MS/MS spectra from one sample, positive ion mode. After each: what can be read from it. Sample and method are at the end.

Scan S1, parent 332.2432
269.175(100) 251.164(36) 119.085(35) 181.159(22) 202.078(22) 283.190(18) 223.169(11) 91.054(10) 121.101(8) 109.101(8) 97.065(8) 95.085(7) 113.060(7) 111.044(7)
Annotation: Ion C17H34NO5+, likely [M+NH4]+ of C17H30O5; structure open. Elutes at 580 s.
Peak assignments: 283.190 C16H27O4+; 269.175 C15H25O4+; 251.164 C15H23O3+; 223.169 C14H23O2+; 181.159 C12H21O+; 119.085 C9H11+; 113.060 C6H9O2+; 111.044 C6H7O2+; 109.101 C8H13+; 97.065 C6H9O+; 95.085 C7H11+; 91.054 C7H7+

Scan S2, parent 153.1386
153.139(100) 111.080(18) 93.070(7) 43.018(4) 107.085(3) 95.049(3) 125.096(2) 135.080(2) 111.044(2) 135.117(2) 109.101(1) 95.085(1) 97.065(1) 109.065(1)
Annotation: Ion formula probably C9H17N2+. This spectrum alone may not be enough to confirm it. Elutes at 706 s.

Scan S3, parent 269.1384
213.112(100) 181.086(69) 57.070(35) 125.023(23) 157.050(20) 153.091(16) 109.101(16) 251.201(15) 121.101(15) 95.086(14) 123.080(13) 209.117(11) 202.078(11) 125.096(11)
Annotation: Ion C14H21O5+, likely [M+H]+ of C14H20O5; structure open. Elutes at 576 s.
Peak assignments: 213.112 C11H17O4+; 209.117 C12H17O3+; 181.086 C10H13O3+; 157.050 C7H9O4+; 153.091 C9H13O2+; 125.096 C8H13O+; 125.023 C6H5O3+; 109.101 C8H13+; 95.086 C7H11+; 57.070 C4H9+

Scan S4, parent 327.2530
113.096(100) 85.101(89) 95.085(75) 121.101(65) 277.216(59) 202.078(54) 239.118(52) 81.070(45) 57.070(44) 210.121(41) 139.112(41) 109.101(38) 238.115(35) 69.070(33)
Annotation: Ion C19H35O4+, likely [M+H]+ of C19H34O4; structure open. Elutes at 573 s.
Peak assignments: 277.216 C18H29O2+; 139.112 C9H15O+; 113.096 C7H13O+; 109.101 C8H13+; 95.085 C7H11+; 85.101 C6H13+; 81.070 C6H9+; 69.070 C5H9+; 57.070 C4H9+

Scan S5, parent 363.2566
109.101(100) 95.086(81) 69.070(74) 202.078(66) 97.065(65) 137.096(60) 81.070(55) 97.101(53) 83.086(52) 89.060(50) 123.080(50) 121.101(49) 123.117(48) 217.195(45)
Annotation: Tentative formulas, best first: C19H39O4S+ 0.30. By mass alone: 137.096 C9H13O+, 123.117 C9H15+, 109.101 C8H13+, 97.101 C7H13+, 97.065 C6H9O+, 95.086 C7H11+, 89.060 C4H9O2+, 83.086 C6H11+, 81.070 C6H9+, 69.070 C5H9+. Often a marker: 89.060 (polyethylene glycol unit); isomers are possible. Elutes at 687 s.

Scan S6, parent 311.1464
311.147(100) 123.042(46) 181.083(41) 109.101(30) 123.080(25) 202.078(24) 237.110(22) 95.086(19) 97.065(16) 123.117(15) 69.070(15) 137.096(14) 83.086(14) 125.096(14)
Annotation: Ion formula probably C14H24NaO6+. Elutes at 746 s.
Peak assignments: 311.147 C14H24NaO6+ (precursor); 237.110 C11H18NaO4+; 181.083 C8H14NaO3+; 137.096 C9H13O+; 125.096 C8H13O+; 123.117 C9H15+; 123.042 C5H8NaO2+; 109.101 C8H13+; 97.065 C6H9O+; 95.086 C7H11+; 83.086 C6H11+; 69.070 C5H9+

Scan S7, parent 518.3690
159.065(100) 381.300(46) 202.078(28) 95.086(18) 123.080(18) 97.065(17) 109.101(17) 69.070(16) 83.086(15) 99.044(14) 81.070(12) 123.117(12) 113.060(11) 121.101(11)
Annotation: Ion formula probably C27H52NO8+. Elutes at 684 s.
Peak assignments: 381.300 C23H41O4+; 159.065 C7H11O4+; 123.117 C9H15+; 113.060 C6H9O2+; 109.101 C8H13+; 99.044 C5H7O2+; 97.065 C6H9O+; 95.086 C7H11+; 83.086 C6H11+; 81.070 C6H9+; 69.070 C5H9+
Structure candidates for C27H48O8 [M+NH4]+, most likely first: 2,3-diacetyloxypropyl 9-acetyloxyoctadecanoate, CCCCCCCCCC(CCCCCCCC(=O)OCC(COC(C)=O)OC(C)=O)OC(C)=O 0.10; 2,3-diacetyloxypropyl 12-acetyloxyoctadecanoate, CCCCCCC(CCCCCCCCCCC(=O)OCC(COC(C)=O)OC(C)=O)OC(C)=O 0.09; 2,3-diacetyloxypropyl 10-acetyloxyoctadecanoate, CCCCCCCCC(CCCCCCCCC(=O)OCC(COC(C)=O)OC(C)=O)OC(C)=O 0.06; 1,3-diacetyloxypropan-2-yl 9-acetyloxyoctadecanoate, CCCCCCCCCC(CCCCCCCC(=O)OC(COC(C)=O)COC(C)=O)OC(C)=O 0.06; 2,3-diacetyloxypropyl 3-acetyloxyoctadecanoate, CCCCCCCCCCCCCCCC(CC(=O)OCC(COC(C)=O)OC(C)=O)OC(C)=O 0.04; other 0.65

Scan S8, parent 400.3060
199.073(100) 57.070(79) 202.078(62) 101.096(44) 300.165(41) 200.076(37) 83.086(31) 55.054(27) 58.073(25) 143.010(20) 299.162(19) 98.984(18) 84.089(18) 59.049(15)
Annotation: Ion C22H42NO5+, likely [M+NH4]+ of C22H38O5; structure open. Some main peaks are unassigned, so the spectrum may be mixed. Elutes at 601 s.

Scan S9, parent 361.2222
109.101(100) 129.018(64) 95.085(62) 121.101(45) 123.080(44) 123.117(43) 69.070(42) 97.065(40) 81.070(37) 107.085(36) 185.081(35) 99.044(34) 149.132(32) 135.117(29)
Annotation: Tentatively Tributyl citrate, CCCCOC(=O)CC(O)(CC(=O)OCCCC)C(=O)OCCCC or a related isomer (C18H32O7, [M+H]+). Elutes at 635 s.
Peak assignments: 185.081 C9H13O4+; 149.132 C11H17+; 135.117 C10H15+; 129.018 C5H5O4+; 123.117 C9H15+; 109.101 C8H13+; 107.085 C8H11+; 99.044 C5H7O2+; 97.065 C6H9O+; 95.085 C7H11+; 81.070 C6H9+; 69.070 C5H9+
Structure candidates for C18H32O7 [M+H]+, most likely first: Tributyl citrate, CCCCOC(=O)CC(O)(CC(=O)OCCCC)C(=O)OCCCC 0.12; other 0.88

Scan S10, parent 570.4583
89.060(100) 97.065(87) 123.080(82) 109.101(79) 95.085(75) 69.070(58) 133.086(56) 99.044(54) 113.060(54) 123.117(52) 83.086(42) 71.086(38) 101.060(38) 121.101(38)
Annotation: Ion formula probably C29H64NO9+. This spectrum alone may not be enough to confirm it. Elutes at 659 s.
Peak assignments: 133.086 C6H13O3+; 123.117 C9H15+; 113.060 C6H9O2+; 109.101 C8H13+; 101.060 C5H9O2+; 99.044 C5H7O2+; 97.065 C6H9O+; 95.085 C7H11+; 89.060 C4H9O2+; 83.086 C6H11+; 71.086 C5H11+; 69.070 C5H9+
Structure candidates for C29H60O9 [M+NH4]+, most likely first: CCCCCCCCCCCCCOCCOCCOCCOCCOCCOCCOCCOCCO 0.15; other 0.85

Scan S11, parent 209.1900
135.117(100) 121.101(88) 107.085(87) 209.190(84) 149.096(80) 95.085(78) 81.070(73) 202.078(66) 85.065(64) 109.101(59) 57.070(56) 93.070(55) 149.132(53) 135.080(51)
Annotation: Ion C14H25O+, likely [M+H]+ of C14H24O; structure open. Elutes at 609 s.
Peak assignments: 209.190 C14H25O+ (precursor); 149.132 C11H17+; 135.117 C10H15+; 109.101 C8H13+; 107.085 C8H11+; 95.085 C7H11+; 93.070 C7H9+; 85.065 C5H9O+; 81.070 C6H9+; 57.070 C4H9+

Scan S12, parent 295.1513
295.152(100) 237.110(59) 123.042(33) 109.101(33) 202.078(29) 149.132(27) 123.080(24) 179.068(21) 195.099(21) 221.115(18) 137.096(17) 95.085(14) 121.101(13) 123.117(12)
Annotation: Probably not a sample metabolite as such: magnesium adduct ion, MgC16H24O2Na+. Elutes at 746 s.

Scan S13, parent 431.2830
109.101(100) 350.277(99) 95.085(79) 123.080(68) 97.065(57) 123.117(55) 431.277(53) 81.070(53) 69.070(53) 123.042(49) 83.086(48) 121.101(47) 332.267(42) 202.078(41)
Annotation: By mass alone: 123.117 C9H15+, 109.101 C8H13+, 97.065 C6H9O+, 95.085 C7H11+, 83.086 C6H11+, 81.070 C6H9+, 69.070 C5H9+. Elutes at 671 s.

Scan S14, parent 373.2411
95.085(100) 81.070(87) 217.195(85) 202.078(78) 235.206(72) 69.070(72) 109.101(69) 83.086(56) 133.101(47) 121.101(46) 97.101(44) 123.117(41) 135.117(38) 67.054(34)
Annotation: Tentative formulas, best first: C20H37O4S+ 0.30. By mass alone: 135.117 C10H15+, 133.101 C10H13+, 123.117 C9H15+, 109.101 C8H13+, 97.101 C7H13+, 95.085 C7H11+, 83.086 C6H11+, 81.070 C6H9+, 69.070 C5H9+, 67.054 C5H7+. Elutes at 664 s.

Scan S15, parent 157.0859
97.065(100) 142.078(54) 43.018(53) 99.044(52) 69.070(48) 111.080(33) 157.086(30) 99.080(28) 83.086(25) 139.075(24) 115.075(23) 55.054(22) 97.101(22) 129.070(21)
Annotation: Ion C8H13O3+, likely [M+H]+ of C8H12O3; structure open. Elutes at 593 s.
Peak assignments: 157.086 C8H13O3+ (precursor); 139.075 C8H11O2+; 115.075 C6H11O2+; 111.080 C7H11O+; 99.080 C6H11O+; 99.044 C5H7O2+; 97.065 C6H9O+; 83.086 C6H11+; 69.070 C5H9+; 55.054 C4H7+; 43.018 C2H3O+

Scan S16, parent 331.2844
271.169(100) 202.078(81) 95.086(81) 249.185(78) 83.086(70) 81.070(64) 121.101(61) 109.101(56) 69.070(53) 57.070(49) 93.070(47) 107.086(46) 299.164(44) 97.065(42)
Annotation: Ion C19H39O4+, likely [M+H]+ of C19H38O4; structure open. Elutes at 575 s.
Peak assignments: 109.101 C8H13+; 107.086 C8H11+; 97.065 C6H9O+; 95.086 C7H11+; 93.070 C7H9+; 83.086 C6H11+; 81.070 C6H9+; 69.070 C5H9+; 57.070 C4H9+

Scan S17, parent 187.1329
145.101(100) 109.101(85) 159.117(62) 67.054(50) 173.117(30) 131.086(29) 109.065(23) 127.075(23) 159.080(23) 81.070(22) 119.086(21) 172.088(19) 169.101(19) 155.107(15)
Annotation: Ion C10H19O3+, likely [M+H]+ of C10H18O3; structure open. Elutes at 563 s.
Peak assignments: 173.117 C9H17O3+; 155.107 C9H15O2+; 127.075 C7H11O2+; 119.086 C9H11+; 109.101 C8H13+; 109.065 C7H9O+; 81.070 C6H9+; 67.054 C5H7+

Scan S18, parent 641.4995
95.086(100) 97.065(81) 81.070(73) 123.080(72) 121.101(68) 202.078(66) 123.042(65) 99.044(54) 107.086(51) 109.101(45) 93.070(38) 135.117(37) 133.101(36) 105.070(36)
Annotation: Tentative formulas, best first: C37H69O8+ 0.63. The first would be C37H68O8 as [M+H]+. If C37H69O8+: fragment formulas: 135.117 C10H15+, 133.101 C10H13+, 109.101 C8H13+, 107.086 C8H11+, 105.070 C8H9+, 99.044 C5H7O2+, 97.065 C6H9O+, 95.086 C7H11+, 93.070 C7H9+, 81.070 C6H9+. Elutes at 563 s.

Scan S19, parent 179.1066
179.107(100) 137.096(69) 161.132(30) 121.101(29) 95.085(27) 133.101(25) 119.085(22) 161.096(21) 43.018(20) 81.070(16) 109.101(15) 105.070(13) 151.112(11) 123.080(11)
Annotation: Ion C11H15O2+, likely [M+H]+ of C11H14O2; structure open. Elutes at 558 s.
Peak assignments: 179.107 C11H15O2+ (precursor); 161.096 C11H13O+; 151.112 C10H15O+; 137.096 C9H13O+; 133.101 C10H13+; 119.085 C9H11+; 109.101 C8H13+; 105.070 C8H9+; 95.085 C7H11+; 81.070 C6H9+; 43.018 C2H3O+
Structure candidates for C11H14O2 [M+H]+, most likely first: 3-acetyl-2,4,4-trimethylcyclohexa-2,5-dien-1-one, CC(=O)C1=C(C)C(=O)C=CC1(C)C 0.16; 2,6-dimethyl-6-(2-oxopropyl)cyclohexa-2,4-dien-1-one, CC(=O)CC1(C)C=CC=C(C)C1=O 0.10; 5-acetyl-4,6,6-trimethylcyclohexa-2,4-dien-1-one, CC(=O)C1=C(C)C=CC(=O)C1(C)C 0.07; other 0.67

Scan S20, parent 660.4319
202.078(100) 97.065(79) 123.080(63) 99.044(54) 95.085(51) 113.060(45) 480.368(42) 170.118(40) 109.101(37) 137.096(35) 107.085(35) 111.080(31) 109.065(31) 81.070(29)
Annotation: Ion formula probably C34H62NO11+. Elutes at 595 s.
Peak assignments: 480.368 C28H50NO5+; 170.118 C9H16NO2+; 137.096 C9H13O+; 113.060 C6H9O2+; 111.080 C7H11O+; 109.101 C8H13+; 109.065 C7H9O+; 107.085 C8H11+; 99.044 C5H7O2+; 97.065 C6H9O+; 95.085 C7H11+; 81.070 C6H9+

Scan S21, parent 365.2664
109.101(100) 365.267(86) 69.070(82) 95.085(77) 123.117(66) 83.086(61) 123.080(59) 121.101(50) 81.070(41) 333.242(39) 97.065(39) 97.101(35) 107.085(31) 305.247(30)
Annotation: Ion formula probably C20H38NaO4+. Elutes at 658 s.
Peak assignments: 365.267 C20H38NaO4+ (precursor); 305.247 C20H33O2+; 123.117 C9H15+; 109.101 C8H13+; 107.085 C8H11+; 97.101 C7H13+; 97.065 C6H9O+; 95.085 C7H11+; 83.086 C6H11+; 81.070 C6H9+; 69.070 C5H9+

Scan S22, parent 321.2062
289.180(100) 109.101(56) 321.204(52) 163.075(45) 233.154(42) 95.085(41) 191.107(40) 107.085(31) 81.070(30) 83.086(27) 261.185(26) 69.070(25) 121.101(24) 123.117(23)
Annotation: Ion formula probably C19H29O4+. This spectrum alone may not be enough to confirm it. Elutes at 615 s.
Peak assignments: 321.204 C19H29O4+ (precursor); 289.180 C18H25O3+; 261.185 C17H25O2+; 233.154 C15H21O2+; 191.107 C12H15O2+; 163.075 C10H11O2+; 123.117 C9H15+; 109.101 C8H13+; 107.085 C8H11+; 95.085 C7H11+; 83.086 C6H11+; 81.070 C6H9+; 69.070 C5H9+

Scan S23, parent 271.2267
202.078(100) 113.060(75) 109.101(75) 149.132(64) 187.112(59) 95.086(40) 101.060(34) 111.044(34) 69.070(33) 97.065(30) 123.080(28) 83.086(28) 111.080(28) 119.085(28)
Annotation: Ion formula probably C16H31O3+. Elutes at 646 s.
Peak assignments: 149.132 C11H17+; 119.085 C9H11+; 113.060 C6H9O2+; 111.080 C7H11O+; 111.044 C6H7O2+; 109.101 C8H13+; 101.060 C5H9O2+; 97.065 C6H9O+; 95.086 C7H11+; 83.086 C6H11+; 69.070 C5H9+

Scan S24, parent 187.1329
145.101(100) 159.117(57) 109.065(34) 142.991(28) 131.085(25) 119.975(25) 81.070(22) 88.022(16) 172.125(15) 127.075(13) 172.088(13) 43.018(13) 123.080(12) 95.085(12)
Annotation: Ion C10H19O3+, likely [M+H]+ of C10H18O3; structure open. Elutes at 658 s.

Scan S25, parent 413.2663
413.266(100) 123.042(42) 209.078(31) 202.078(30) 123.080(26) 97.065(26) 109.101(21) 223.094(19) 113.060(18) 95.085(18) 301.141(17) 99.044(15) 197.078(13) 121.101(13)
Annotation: Ion formula probably C24H38NaO4+. Elutes at 720 s.
Peak assignments: 413.266 C24H38NaO4+ (precursor); 301.141 C16H22NaO4+; 223.094 C10H16NaO4+; 209.078 C9H14NaO4+; 197.078 C8H14NaO4+; 123.042 C5H8NaO2+; 113.060 C6H9O2+; 109.101 C8H13+; 99.044 C5H7O2+; 97.065 C6H9O+; 95.085 C7H11+

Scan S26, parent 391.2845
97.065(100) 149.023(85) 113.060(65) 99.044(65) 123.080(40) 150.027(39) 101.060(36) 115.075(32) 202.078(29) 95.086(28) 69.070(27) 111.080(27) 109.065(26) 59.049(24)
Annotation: Ion C24H39O4+, likely [M+H]+ of C24H38O4; structure open. Elutes at 720 s.
Peak assignments: 149.023 C8H5O3+; 115.075 C6H11O2+; 113.060 C6H9O2+; 111.080 C7H11O+; 109.065 C7H9O+; 101.060 C5H9O2+; 99.044 C5H7O2+; 97.065 C6H9O+; 95.086 C7H11+; 69.070 C5H9+; 59.049 C3H7O+

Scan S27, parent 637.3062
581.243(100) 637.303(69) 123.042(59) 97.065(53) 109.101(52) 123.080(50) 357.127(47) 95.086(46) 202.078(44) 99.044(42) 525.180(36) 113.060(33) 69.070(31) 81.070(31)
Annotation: Ion formula probably C33H51O8P2+. This ion alone may not settle the call. Elutes at 657 s.
Peak assignments: 637.303 C33H51O8P2+ (precursor); 581.243 C29H43O8P2+; 525.180 C25H35O8P2+; 113.060 C6H9O2+; 109.101 C8H13+; 99.044 C5H7O2+; 97.065 C6H9O+; 95.086 C7H11+; 81.070 C6H9+; 69.070 C5H9+

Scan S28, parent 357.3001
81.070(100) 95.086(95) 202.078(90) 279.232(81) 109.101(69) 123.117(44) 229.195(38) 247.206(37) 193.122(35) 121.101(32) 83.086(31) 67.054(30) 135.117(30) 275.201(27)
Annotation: Ion C21H41O4+, likely [M+H]+ of C21H40O4; structure open. Elutes at 623 s.
Peak assignments: 279.232 C18H31O2+; 193.122 C12H17O2+; 135.117 C10H15+; 123.117 C9H15+; 109.101 C8H13+; 95.086 C7H11+; 83.086 C6H11+; 81.070 C6H9+; 67.054 C5H7+

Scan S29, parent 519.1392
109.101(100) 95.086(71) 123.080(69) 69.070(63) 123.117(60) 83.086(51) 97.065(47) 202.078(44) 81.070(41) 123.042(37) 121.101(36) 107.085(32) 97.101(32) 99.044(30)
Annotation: By mass alone: 123.117 C9H15+, 109.101 C8H13+, 107.085 C8H11+, 99.044 C5H7O2+, 97.101 C7H13+, 97.065 C6H9O+, 95.086 C7H11+, 83.086 C6H11+, 81.070 C6H9+, 69.070 C5H9+. Elutes at 672 s.

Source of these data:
Mass spectrometer: Orbitrap Exploris 120
Preparation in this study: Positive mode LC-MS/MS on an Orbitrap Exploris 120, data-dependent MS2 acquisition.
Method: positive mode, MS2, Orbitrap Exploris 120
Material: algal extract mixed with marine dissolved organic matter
Project: DOM Interlab LCMS Study - Lab 19
